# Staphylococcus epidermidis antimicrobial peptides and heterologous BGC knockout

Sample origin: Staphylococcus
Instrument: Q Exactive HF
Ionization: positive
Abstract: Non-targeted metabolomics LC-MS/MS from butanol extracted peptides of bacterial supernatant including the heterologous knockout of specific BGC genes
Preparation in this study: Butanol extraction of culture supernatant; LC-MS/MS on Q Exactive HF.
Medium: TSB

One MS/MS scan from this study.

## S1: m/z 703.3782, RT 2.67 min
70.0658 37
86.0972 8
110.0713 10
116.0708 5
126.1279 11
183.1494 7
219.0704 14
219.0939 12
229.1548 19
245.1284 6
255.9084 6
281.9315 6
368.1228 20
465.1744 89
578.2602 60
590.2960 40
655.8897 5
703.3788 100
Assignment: Likely formula C36H52N6O7 ([M+Na]+, ion C36H52N6NaO7+). Another ion of the same compound would help confirm this.
